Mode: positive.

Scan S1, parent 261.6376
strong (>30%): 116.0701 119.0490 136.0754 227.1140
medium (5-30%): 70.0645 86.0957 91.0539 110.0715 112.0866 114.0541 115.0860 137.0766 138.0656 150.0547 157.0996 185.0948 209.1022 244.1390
Unassigned. RT 0.7 min.

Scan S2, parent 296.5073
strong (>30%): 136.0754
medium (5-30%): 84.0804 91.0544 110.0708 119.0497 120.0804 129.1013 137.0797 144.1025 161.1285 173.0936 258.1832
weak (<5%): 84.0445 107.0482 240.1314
Fragments with one fitting formula: 91.0544 C7H7+, 84.0804 C5H10N+. RT 1.6 min.

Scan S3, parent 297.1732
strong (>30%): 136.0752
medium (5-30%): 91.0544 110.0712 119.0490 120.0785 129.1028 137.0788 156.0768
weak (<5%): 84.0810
Fragments with one fitting formula: 91.0544 C7H7+. Formula candidates: C16H26ClN2O+ 0.22. RT 1.6 min.

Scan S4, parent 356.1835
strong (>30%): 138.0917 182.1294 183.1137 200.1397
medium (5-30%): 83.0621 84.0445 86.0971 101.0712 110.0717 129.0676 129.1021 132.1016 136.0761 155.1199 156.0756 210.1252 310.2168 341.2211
Mass differences fit C6H10O4 to 210.1252. Fragments with one fitting formula: 138.0917 C8H12NO+, 136.0761 C8H10NO+, 101.0712 C4H9N2O+, 86.0971 C5H12N+, 84.0445 C4H6NO+. RT 2.3 min.

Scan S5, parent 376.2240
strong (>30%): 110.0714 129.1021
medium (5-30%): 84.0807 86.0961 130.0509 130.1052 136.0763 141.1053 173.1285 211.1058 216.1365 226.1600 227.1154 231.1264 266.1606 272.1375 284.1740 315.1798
Fragments with one fitting formula: 136.0763 C8H10NO+, 86.0961 C5H12N+, 84.0807 C5H10N+. Formula candidates: C20H30N3O4+ 0.16. RT 2.5 min.

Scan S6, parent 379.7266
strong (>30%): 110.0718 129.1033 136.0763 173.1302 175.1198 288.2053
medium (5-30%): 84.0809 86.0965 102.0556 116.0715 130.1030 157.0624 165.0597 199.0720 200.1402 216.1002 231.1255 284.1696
Fragments with one fitting formula: 136.0763 C8H10NO+, 116.0715 C5H10NO2+, 102.0556 C4H8NO2+, 86.0965 C5H12N+, 84.0809 C5H10N+. RT 2.6 min.

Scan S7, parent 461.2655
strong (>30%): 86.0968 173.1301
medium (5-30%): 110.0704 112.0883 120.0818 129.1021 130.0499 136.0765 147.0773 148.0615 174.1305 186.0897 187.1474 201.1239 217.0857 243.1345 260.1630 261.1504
Fragments with one fitting formula: 136.0765 C8H10NO+, 130.0499 C5H8NO3+, 120.0818 C8H10N+, 86.0968 C5H12N+. RT 2.8 min.

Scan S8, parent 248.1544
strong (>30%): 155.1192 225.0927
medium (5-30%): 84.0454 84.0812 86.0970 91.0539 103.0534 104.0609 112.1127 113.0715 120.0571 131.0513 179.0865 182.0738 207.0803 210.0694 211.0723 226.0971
Fragments with one fitting formula: 113.0715 C5H9N2O+, 112.1127 C7H14N+, 86.0970 C5H12N+, 84.0812 C5H10N+, 84.0454 C4H6NO+. RT 2.8 min.

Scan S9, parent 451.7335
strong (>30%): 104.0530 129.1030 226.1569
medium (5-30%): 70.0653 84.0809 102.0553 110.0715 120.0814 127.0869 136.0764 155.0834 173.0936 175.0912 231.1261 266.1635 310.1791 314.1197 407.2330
Fragments with one fitting formula: 136.0764 C8H10NO+, 127.0869 C6H11N2O+, 120.0814 C8H10N+, 102.0553 C4H8NO2+, 84.0809 C5H10N+, 70.0653 C4H8N+. RT 3.0 min.

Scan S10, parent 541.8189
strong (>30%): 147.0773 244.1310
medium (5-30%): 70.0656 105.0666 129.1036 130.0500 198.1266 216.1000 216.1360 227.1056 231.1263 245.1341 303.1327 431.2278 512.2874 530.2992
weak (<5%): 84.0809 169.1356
Fragments with one fitting formula: 130.0500 C5H8NO3+, 70.0656 C4H8N+. RT 3.0 min.

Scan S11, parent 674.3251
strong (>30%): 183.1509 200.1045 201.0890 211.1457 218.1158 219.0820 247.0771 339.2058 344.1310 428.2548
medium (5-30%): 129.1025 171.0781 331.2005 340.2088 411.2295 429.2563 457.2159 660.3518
Unassigned. RT 3.0 min.

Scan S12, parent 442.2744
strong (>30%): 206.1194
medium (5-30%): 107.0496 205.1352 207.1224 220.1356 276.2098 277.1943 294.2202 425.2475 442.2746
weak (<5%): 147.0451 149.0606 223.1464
Ion C25H36N3O4+, likely [M+H]+ of C25H35N3O4; structure open. RT 3.1 min.

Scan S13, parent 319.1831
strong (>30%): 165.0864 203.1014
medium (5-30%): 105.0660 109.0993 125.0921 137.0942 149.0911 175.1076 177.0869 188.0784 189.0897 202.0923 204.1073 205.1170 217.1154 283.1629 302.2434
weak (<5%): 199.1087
Mass differences fit 2 H2O to 283.1629. Fragments with one fitting formula: 149.0911 C5H13N2O3+. RT 5.2 min.

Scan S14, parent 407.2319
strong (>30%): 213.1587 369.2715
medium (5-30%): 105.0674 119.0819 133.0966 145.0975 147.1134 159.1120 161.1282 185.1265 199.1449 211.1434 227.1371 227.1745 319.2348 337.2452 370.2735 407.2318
Not annotated. RT 5.9 min.

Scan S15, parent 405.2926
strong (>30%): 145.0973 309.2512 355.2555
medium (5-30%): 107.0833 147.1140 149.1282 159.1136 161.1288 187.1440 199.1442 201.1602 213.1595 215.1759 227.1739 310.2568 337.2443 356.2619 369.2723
Mass differences fit 2 H2O to 369.2723. RT 6.6 min.

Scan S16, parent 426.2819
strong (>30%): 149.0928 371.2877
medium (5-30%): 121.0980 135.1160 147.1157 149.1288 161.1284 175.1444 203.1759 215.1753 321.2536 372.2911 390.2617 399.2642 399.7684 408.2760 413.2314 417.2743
Mass differences fit 2 H2O to 390.2617. Fragments with one fitting formula: 135.1160 C10H15+. RT 7.0 min.

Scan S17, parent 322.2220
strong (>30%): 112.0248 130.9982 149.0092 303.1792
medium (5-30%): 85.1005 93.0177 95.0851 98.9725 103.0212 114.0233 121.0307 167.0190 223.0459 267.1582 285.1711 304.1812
Fragments with one fitting formula: 95.0851 C7H11+, 85.1005 C6H13+. RT 7.1 min.

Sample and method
Sample origin: Mus musculus
Instrument: impact
Preparation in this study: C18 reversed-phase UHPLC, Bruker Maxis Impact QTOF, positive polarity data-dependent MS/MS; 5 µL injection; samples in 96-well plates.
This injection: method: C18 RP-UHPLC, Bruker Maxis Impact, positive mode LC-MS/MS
